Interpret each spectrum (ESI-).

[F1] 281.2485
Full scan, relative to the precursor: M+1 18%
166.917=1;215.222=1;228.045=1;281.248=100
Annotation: Tentative composition C18H33O2-. A better scan would help confirm this. Retention time: 6.2 min. Collision energy 40.

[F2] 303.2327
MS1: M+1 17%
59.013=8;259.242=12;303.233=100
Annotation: C20H31O2-; most likely C20H32O2 as [M-H]-. No structure assigned. A better scan would help confirm this. Confidence 0.81. Retention time: 6.3 min. Collision energy 40.
Assigned peaks: 259.242 = C19H31- loss of CO2 | 303.233 = C20H31O2- (precursor)

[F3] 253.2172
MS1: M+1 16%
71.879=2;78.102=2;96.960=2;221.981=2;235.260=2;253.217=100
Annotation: Tentative composition C16H29O2-. A better scan would help confirm this. Retention time: 6.3 min. Collision energy 40.

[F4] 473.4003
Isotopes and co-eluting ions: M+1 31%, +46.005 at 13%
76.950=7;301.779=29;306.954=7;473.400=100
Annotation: Tentative composition C31H53O3-. A better scan would help confirm this. Retention time: 6.3 min. Collision energy 40.

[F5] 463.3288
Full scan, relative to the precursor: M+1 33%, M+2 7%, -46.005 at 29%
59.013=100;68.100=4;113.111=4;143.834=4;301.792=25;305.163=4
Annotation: Tentative composition C24H47O8-. A better scan would help confirm this. Retention time: 6.3 min. Collision energy 40.

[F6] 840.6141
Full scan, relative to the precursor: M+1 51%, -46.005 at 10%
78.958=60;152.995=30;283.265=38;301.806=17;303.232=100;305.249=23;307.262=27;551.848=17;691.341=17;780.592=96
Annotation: Composition C47H87NO9P-; not identified further. Class: Glycerophospholipids. A better scan would help confirm this. Confidence 0.95. Retention time: 6.3 min. Collision energy 40.
Assigned peaks: 152.995 = C3H6O5P- | 303.232 = C20H31O2- | 305.249 = C20H33O2- | 780.592 = C45H83NO7P- loss of C2H4O2

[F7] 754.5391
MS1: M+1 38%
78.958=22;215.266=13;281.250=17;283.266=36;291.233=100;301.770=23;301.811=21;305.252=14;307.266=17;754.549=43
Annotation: Composition C42H77NO8P-; not identified further. A better scan would help confirm this. Retention time: 6.3 min. Collision energy 40.

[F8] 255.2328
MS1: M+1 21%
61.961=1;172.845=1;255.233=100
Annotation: Tentative composition C16H31O2-. A better scan would help confirm this. Retention time: 6.3 min. Collision energy 40.

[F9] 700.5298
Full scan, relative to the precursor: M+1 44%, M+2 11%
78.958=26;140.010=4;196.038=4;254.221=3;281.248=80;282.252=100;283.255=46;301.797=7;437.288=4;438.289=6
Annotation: Composition C39H75NO7P-; not identified further. Retention time: 6.4 min. Collision energy 40.

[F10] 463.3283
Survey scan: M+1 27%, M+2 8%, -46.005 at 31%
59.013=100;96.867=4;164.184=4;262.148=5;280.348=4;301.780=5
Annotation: Tentative composition C24H47O8-. Retention time: 6.4 min. Collision energy 40.

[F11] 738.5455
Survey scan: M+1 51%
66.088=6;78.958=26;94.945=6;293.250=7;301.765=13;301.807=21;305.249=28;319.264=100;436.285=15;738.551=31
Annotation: A weak lead: PC O-34:4, C42H78NO7P, [M-H]-. A better scan would help confirm this. Confidence 0.69. Retention time: 6.4 min. Collision energy 40.
Assigned peaks: 305.249 = C20H33O2- | 319.264 = C21H35O2- | 738.551 = C42H77NO7P- (precursor)

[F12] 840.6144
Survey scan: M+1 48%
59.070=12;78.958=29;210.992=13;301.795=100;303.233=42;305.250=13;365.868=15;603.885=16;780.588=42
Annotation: Tentative composition C47H87NO9P-. Much of the strong signal is not assigned to this ion. Retention time: 6.4 min. Collision energy 40.

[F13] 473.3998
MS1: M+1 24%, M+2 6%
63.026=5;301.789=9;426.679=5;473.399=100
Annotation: Tentative composition C31H53O3-. A better scan would help confirm this. Retention time: 6.4 min. Collision energy 40.

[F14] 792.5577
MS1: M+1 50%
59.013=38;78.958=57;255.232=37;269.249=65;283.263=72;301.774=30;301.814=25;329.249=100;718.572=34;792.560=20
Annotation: C45H79NO8P-; most likely C45H80NO8P as [M-H]-. No structure assigned. Retention time: 6.4 min. Collision energy 40.

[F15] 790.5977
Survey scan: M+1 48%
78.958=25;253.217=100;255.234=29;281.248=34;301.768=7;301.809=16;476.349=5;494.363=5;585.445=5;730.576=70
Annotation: Probably PC O-34:1, C42H84NO7P, as [M+HCOO]-. Confidence 0.77. Retention time: 6.4 min. Collision energy 40.
Assigned peaks: 253.217 = C16H29O2- | 281.248 = C18H33O2- | 476.349 = C25H51NO5P- | 730.576 = C41H81NO7P- loss of C2H4O2

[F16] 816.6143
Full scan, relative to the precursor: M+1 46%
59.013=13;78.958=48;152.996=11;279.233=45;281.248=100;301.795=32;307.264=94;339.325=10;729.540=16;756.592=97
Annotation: Tentative composition C45H87NO9P-. Confidence 0.65. Retention time: 6.4 min. Collision energy 40.
Assigned peaks: 152.996 = C3H6O5P- | 279.233 = C18H31O2- | 281.248 = C18H33O2- | 307.264 = C20H35O2- | 339.325 = C22H43O2- | 756.592 = C43H83NO7P- loss of C2H4O2

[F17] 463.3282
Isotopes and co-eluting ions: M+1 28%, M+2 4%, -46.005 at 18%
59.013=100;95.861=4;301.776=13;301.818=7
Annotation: Tentative composition C24H47O8-. A better scan would help confirm this. Retention time: 6.4 min. Collision energy 40.

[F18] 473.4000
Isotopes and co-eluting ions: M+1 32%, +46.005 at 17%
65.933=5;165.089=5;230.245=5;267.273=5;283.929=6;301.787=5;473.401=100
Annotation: Tentative composition C31H53O3-. A better scan would help confirm this. Retention time: 6.5 min. Collision energy 40.

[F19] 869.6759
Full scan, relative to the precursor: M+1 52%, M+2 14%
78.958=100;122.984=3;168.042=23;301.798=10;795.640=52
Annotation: Composition C49H94N2O8P-; not identified further. Retention time: 6.5 min. Collision energy 40.

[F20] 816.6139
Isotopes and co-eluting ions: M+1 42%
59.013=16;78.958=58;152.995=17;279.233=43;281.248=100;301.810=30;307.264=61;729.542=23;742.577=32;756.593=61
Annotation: Tentative composition C45H87NO9P-. Confidence 0.65. Retention time: 6.5 min. Collision energy 40.
Assigned peaks: 152.995 = C3H6O5P- | 279.233 = C18H31O2- | 281.248 = C18H33O2- | 307.264 = C20H35O2- | 729.542 = C41H78O8P- loss of C4H9NO | 756.593 = C43H83NO7P- loss of C2H4O2

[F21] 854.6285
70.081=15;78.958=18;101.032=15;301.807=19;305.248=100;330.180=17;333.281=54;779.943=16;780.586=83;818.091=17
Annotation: Composition C48H89NO9P-; not identified further. A better scan would help confirm this. Retention time: 6.5 min. Collision energy 40.

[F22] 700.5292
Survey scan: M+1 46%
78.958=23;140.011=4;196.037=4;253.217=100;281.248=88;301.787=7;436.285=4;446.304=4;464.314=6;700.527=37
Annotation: C39H75NO7P-; most likely C39H76NO7P as [M-H]-. No structure assigned. A better scan would help confirm this. Confidence 0.76. Retention time: 6.5 min. Collision energy 40.
Assigned peaks: 253.217 = C16H29O2- | 281.248 = C18H33O2- | 464.314 = C23H47NO6P- | 700.527 = C39H75NO7P- (precursor)

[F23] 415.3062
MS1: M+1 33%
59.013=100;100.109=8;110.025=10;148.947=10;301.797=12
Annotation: Tentative composition C23H43O6-. A better scan would help confirm this. Retention time: 6.5 min. Collision energy 40.

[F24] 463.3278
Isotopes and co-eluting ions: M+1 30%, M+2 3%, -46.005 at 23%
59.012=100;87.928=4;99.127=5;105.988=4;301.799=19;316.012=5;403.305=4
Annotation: Tentative composition C24H47O8-. A better scan would help confirm this. Retention time: 6.5 min. Collision energy 40.

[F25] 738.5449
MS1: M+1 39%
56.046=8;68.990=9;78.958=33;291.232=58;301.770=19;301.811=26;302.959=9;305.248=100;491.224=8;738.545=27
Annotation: A weak lead: PC O-34:4, C42H78NO7P, [M-H]-. A better scan would help confirm this. Confidence 0.69. Retention time: 6.5 min. Collision energy 40.
Assigned peaks: 291.232 = C19H31O2- | 305.248 = C20H33O2- | 738.545 = C42H77NO7P- (precursor)

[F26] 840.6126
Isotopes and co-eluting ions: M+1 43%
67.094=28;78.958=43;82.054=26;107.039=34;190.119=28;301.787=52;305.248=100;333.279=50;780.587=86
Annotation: C47H87NO9P-; most likely C46H86NO7P as [M+HCOO]-. No structure assigned. Retention time: 6.5 min. Collision energy 40.

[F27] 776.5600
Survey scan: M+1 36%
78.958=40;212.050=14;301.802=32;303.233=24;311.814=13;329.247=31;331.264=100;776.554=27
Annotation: C45H79NO7P-; most likely C45H80NO7P as [M-H]-. No structure assigned. Class: Glycerophospholipids. Confidence 0.85. Retention time: 6.5 min. Collision energy 40.
Assigned peaks: 78.958 = O3P- | 303.233 = C20H31O2- | 331.264 = C22H35O2- | 776.554 = C45H79NO7P- (precursor)

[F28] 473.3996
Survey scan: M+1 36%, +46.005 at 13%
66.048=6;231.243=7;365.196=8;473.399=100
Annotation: Tentative composition C31H53O3-. A better scan would help confirm this. Retention time: 6.5 min. Collision energy 40.

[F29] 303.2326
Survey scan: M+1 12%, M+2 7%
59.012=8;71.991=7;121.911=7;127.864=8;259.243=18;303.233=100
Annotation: Composition C20H31O2-; not identified further. A better scan would help confirm this. Retention time: 6.5 min. Collision energy 40.

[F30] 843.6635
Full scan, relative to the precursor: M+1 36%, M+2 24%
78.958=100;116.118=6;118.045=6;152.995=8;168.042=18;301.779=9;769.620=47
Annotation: Tentative composition C47H92N2O8P-. Retention time: 6.5 min. Collision energy 40.

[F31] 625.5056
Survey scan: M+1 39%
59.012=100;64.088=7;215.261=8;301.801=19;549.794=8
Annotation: Tentative composition C37H69O7-. A better scan would help confirm this. Retention time: 6.6 min. Collision energy 40.

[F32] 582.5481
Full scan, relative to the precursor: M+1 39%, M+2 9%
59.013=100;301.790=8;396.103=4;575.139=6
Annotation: Tentative composition C36H72NO4-. Retention time: 6.6 min. Collision energy 40.

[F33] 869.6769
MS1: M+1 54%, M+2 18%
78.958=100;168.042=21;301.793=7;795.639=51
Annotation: Composition C49H94N2O8P-; not identified further. Retention time: 6.6 min. Collision energy 40.

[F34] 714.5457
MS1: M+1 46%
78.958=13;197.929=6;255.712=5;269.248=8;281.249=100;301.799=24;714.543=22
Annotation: C40H77NO7P-; most likely C40H78NO7P as [M-H]-. No structure assigned. Class: Glycerophospholipids. Confidence 0.88. Retention time: 6.6 min. Collision energy 40.
Assigned peaks: 78.958 = O3P- | 269.248 = C17H33O2- | 281.249 = C18H33O2- | 714.543 = C40H77NO7P- (precursor)

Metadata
Organism or sample type: Homo sapiens; Rickettsia parkeri
MS platform: Thermo Q Exactive HF hybrid Orbitrap
Sample metadata: treatment: Rickettsia parkeri infection; material: A549 cells; strain: A549; time: 4 days
Project: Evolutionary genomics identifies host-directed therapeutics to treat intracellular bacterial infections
